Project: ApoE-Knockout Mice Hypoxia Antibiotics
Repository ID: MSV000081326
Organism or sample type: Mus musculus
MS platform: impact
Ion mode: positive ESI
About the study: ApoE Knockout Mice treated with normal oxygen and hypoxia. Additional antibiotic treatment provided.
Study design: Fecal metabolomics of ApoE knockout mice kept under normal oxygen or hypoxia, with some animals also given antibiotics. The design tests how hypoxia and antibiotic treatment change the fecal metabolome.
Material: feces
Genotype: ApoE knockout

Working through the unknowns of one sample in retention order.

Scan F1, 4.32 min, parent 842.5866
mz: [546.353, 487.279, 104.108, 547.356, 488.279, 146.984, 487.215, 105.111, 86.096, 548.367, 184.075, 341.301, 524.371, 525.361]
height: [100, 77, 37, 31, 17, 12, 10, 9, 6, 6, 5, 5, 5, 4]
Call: Best ion formula, uncertain: C46H85NO10P+. A better scan would help confirm this.

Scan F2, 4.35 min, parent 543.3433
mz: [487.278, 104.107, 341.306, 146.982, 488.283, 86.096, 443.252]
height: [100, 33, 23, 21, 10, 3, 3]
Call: Likely the lipid LPS 18:0 (C24H48NO9P, [M+NH4]+). Another ion of the same compound would help confirm this.

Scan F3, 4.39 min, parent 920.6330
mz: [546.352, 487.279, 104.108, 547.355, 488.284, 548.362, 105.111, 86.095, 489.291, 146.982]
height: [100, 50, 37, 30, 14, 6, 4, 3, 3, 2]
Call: Best ion formula, uncertain: C52H91NO10P+. A better scan would help confirm this.

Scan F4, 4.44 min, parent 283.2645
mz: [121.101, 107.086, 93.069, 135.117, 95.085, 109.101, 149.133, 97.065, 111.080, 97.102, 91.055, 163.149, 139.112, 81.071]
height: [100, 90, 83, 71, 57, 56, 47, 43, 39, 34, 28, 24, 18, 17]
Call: Assigned ions: 121.101 C9H13+, 107.086 C8H11+. Ion C18H35O2+, likely [M+H]+ of C18H34O2; structure open. Likely class: Fatty Acyls.

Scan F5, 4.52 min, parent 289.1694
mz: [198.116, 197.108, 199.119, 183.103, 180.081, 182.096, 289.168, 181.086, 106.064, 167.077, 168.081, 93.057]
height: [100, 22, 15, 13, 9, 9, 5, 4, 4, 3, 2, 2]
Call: Assigned ions: 197.108 C13H13N2+, 182.096 C13H12N+, 180.081 C13H10N+. Tentatively DTPD, Cc1ccccc1Nc1ccc(Nc2ccccc2C)cc1 (C20H20N2, [M+H]+). Likely class: Benzene and substituted derivatives.
Ranked candidates for C20H20N2 [M+H]+: 68% DTPD, Cc1ccccc1Nc1ccc(Nc2ccccc2C)cc1; 8% 1-N,4-N-bis(4-methylphenyl)benzene-1,4-diamine, Cc1ccc(Nc2ccc(Nc3ccc(C)cc3)cc2)cc1; 3% 1-N,4-N-bis(3-methylphenyl)benzene-1,4-diamine, Cc1cccc(Nc2ccc(Nc3cccc(C)c3)cc2)c1; 21% none of these

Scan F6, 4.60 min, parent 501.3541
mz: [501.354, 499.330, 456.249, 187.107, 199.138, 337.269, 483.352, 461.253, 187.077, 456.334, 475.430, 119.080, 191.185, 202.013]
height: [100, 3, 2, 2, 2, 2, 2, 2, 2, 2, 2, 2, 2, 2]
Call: Best ion formula, uncertain: C29H50NaO5+. Another ion of the same compound would help confirm this.

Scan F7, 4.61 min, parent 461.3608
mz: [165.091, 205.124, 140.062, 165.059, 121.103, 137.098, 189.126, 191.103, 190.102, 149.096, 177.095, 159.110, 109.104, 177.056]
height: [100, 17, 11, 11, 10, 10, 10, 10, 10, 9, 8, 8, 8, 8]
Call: Peaks explained: 205.124 C13H17O2+, 177.056 C10H9O3+, 165.091 C10H13O2+, 149.096 C10H13O+. Ion C29H49O4+, likely [M+H]+ of C29H48O4; structure open. Likely class: Prenol lipids.
Ranked candidates for C29H48O4 [M+H]+: 40% 13'-carboxy-alpha-tocopherol, Cc1c(C)c2c(c(C)c1O)CCC(C)(CCCC(C)CCCC(C)CCCC(C)C(=O)O)O2; 60% none of these

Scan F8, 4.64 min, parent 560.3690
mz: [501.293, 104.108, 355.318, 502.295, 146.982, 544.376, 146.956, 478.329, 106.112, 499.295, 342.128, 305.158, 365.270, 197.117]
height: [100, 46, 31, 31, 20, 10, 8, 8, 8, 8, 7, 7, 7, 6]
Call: Fragment formulas: 501.293 C24H47NaO7P+, 146.982 C2H5NaO4P+, 104.108 C5H14NO+. Likely the lipid LPC 19:0 (C27H56NO7P, [M+Na]+).

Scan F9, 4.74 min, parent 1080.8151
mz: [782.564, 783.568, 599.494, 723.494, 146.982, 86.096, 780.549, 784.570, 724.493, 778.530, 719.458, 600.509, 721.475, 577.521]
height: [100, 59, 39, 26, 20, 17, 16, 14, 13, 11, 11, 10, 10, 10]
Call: Low-mass fragments fit 86.096 C5H12N+. Possible markers: 86.096 (leucine or isoleucine immonium).

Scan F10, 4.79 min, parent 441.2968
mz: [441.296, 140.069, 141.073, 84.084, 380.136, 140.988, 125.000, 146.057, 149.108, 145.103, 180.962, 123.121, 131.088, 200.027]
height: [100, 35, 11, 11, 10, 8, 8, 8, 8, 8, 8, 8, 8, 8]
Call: Best ion formula, uncertain: C26H42NaO4+. Another ion of the same compound would help confirm this.

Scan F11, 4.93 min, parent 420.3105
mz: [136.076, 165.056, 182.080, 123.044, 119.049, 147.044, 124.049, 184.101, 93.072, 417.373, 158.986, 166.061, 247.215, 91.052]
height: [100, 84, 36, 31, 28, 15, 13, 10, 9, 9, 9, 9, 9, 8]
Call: [M+H]+ of C25H41NO4; probably Tyr-C16:0, CCCCCCCCCCCCCCCC(=O)NC(Cc1ccc(O)cc1)C(=O)O or a near isomer. Likely class: Carboxylic acids and derivatives. A better scan would help confirm this.
Ranked candidates for C25H41NO4 [M+H]+: 33% Tyr-C16:0, CCCCCCCCCCCCCCCC(=O)NC(Cc1ccc(O)cc1)C(=O)O; 67% none of these

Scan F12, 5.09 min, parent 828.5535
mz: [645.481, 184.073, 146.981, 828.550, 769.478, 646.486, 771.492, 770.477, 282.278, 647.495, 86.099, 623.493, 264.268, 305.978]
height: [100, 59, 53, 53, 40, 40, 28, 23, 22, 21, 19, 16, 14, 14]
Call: Precursor loses C3H9N to 769.478. Best ion formula, uncertain: C46H80NNaO8P+.

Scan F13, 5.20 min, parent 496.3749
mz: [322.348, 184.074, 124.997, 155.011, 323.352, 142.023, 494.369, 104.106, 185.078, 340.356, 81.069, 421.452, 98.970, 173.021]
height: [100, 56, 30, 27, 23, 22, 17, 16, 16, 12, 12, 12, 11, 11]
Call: Main product ions: 322.348 C22H44N+, 184.074 C5H15NO4P+, 155.011 C3H8O5P+. Ion C25H55NO6P+, likely [M+H]+ of C25H54NO6P; structure open. Likely class: Glycerophospholipids.

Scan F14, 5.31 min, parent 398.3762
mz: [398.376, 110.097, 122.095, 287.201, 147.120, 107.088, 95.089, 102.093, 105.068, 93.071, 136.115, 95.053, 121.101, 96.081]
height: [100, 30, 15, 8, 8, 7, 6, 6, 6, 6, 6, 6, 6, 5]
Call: Fragments: 122.095 C8H12N+, 121.101 C9H13+, 110.097 C7H12N+, 96.081 C6H10N+, 93.071 C7H9+. Best ion formula, uncertain: C28H48N+.

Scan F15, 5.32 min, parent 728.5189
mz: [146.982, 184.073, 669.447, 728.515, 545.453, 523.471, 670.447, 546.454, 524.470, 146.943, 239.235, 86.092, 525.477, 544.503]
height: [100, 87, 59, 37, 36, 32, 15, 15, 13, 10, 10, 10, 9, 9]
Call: Precursor loses C3H9N to 669.447. Fragments: 670.447 C34H66NNaO8P+, 669.447 C35H67NaO8P+, 524.470 C32H62NO4+, 146.982 C2H5NaO4P+. Ion C38H76NNaO8P+, likely [M+Na]+ of C38H76NO8P; structure open. Likely class: Glycerophospholipids.

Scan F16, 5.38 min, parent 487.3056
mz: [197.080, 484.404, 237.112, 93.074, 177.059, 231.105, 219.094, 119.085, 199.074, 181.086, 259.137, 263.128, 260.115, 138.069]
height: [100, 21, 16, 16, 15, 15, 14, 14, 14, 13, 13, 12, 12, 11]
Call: Fragment formulas: 237.112 C13H17O4+, 197.080 C10H13O4+, 181.086 C10H13O3+, 119.085 C9H11+. Best ion formula, uncertain: C29H43O6+.
Ranked candidates for C29H42O6 [M+H]+: 15% Kendomycin, CC1=CC(C)CCC2OC(C3=C(O)C(=O)C(C)=C4OC(O)(C=C43)C(C)CC(C)C1)C(C)C(O)C2C; 85% none of these

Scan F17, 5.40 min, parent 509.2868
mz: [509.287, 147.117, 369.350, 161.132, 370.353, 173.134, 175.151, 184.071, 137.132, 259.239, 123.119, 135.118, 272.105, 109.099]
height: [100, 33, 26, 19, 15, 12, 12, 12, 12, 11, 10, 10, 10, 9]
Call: Low-mass fragments fit 147.117 C11H15+, 137.132 C10H17+.

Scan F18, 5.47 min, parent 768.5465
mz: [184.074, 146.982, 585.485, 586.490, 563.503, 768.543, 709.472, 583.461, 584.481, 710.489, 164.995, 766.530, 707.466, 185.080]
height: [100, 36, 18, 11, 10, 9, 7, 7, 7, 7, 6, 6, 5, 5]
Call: Fragment formulas: 585.485 C38H65O4+, 563.503 C36H67O4+, 184.074 C5H15NO4P+, 164.995 C4H6O5P+. Best ion formula, uncertain: C43H79NO8P+.

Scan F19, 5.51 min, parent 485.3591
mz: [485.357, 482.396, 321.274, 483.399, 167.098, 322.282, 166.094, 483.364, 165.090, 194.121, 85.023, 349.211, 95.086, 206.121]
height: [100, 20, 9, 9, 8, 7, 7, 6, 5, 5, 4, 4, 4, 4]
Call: Best ion formula, uncertain: C29H50NaO4+. Another ion of the same compound would help confirm this.

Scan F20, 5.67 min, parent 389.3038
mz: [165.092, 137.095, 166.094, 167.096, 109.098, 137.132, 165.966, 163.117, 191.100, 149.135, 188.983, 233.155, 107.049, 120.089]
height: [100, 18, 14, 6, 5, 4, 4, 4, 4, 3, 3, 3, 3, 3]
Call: Best ion formula, uncertain: C25H41O3+. A better scan would help confirm this.

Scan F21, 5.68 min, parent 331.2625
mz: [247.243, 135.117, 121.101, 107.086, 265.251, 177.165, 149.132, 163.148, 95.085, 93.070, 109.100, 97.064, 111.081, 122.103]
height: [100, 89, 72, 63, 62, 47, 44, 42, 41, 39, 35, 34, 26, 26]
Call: Fragment formulas: 247.243 C18H31+, 135.117 C10H15+, 121.101 C9H13+. Best ion formula, uncertain: C22H35O2+.

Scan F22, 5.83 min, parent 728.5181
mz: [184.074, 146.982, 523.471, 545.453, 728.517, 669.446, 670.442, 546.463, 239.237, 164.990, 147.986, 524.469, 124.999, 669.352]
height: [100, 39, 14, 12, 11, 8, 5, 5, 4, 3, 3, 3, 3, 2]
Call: Fragments: 670.442 C34H66NNaO8P+, 669.446 C35H67NaO8P+, 146.982 C2H5NaO4P+. Best ion formula, uncertain: C38H76NNaO8P+. Likely class: Glycerophospholipids.

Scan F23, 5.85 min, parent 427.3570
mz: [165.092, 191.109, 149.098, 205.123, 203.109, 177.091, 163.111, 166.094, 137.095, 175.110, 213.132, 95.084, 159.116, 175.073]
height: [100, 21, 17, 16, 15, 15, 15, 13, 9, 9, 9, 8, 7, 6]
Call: Ion C29H47O2+, likely [M+H]+ of C29H46O2; structure open.
Ranked candidates for C29H46O2 [M+H]+: 14% CC(C)=CCCC(C)CCCC(C)=CCCC1(C)CCc2c(C)c(O)c(C)c(C)c2O1 (in silico); 4% CC(C)=CCCC(C)=CCCC(C)=CCCC(C)CCc1c(C)c(O)c(C)c(C)c1O; 3% C=CC(C(C)CCC=C(C)CCCC(C)C)C1(C)CCc2c(C)c(O)c(C)c(C)c2O1; 79% none of these

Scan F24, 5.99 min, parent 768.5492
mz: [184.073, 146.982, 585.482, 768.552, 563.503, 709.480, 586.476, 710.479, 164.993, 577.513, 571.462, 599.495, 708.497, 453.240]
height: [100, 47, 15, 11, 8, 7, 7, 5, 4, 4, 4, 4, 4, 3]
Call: Peaks explained: 710.479 C39H69NO8P+, 709.480 C40H70O8P+, 563.503 C36H67O4+, 184.073 C5H15NO4P+. Best ion formula, uncertain: C43H79NO8P+.

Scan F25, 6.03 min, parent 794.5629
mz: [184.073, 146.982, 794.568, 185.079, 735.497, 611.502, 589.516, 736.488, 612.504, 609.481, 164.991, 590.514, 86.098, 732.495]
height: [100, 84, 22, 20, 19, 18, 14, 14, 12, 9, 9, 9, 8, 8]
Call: Ion C45H81NO8P+, likely [M+H]+ of C45H80NO8P; structure open. Likely class: Glycerophospholipids. A better scan would help confirm this.

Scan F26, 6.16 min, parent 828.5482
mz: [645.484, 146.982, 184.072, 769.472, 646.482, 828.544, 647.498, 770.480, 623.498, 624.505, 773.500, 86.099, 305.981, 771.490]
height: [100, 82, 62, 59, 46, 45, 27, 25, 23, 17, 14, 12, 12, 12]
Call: Precursor loses C3H9N to 769.472. Main product ions: 771.490 C43H73NaO8P+, 770.480 C42H70NNaO8P+, 146.982 C2H5NaO4P+. Tentatively the lipid PC 38:6 (C46H80NO8P, [M+Na]+).

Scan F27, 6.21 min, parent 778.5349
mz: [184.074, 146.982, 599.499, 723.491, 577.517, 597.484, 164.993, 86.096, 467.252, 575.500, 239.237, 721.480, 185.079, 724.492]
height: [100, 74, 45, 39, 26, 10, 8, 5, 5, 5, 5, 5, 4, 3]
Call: Peaks explained: 164.993 C2H7NaO5P+, 146.982 C2H5NaO4P+. Best ion formula, uncertain: C42H78NNaO8P+. Likely class: Glycerophospholipids.

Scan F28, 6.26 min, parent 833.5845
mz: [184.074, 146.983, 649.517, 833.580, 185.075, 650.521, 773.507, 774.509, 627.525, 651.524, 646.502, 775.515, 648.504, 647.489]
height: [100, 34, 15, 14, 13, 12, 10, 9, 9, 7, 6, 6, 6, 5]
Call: Tentatively the lipid PC 40:7 (C48H82NO8P, [M+H]+). The selected precursor is its M+1 isotope peak.

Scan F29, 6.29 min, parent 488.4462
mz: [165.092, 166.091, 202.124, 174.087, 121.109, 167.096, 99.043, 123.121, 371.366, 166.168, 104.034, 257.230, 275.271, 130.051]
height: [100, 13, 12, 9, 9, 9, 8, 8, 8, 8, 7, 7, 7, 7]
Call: Fragment formulas: 371.366 C27H47+, 202.124 C13H16NO+, 165.092 C10H13O2+, 99.043 C5H7O2+. Best ion formula, uncertain: C32H58NO2+.
